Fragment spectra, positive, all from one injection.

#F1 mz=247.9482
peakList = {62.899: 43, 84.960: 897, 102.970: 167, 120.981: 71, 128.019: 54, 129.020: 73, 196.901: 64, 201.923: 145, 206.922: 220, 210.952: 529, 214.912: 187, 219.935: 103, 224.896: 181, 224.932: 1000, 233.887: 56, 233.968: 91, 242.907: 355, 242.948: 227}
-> Likely inorganic or metal-containing ion. Confidence 0.80. tR 0.3 min.

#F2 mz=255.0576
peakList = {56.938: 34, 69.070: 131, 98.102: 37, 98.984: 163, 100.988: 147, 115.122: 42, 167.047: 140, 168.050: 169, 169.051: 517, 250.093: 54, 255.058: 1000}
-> No formula scored well. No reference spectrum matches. tR 3.3 min.

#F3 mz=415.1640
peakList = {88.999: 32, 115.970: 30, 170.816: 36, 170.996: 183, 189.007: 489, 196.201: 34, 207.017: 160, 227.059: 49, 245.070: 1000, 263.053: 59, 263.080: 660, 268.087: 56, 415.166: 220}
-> Formula candidates: C17H27N4O6S+ (score 0.21, explains 80%). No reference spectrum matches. tR 4.0 min.

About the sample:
Source given for the study: environmental samples
Acquired on: Q Exactive
Study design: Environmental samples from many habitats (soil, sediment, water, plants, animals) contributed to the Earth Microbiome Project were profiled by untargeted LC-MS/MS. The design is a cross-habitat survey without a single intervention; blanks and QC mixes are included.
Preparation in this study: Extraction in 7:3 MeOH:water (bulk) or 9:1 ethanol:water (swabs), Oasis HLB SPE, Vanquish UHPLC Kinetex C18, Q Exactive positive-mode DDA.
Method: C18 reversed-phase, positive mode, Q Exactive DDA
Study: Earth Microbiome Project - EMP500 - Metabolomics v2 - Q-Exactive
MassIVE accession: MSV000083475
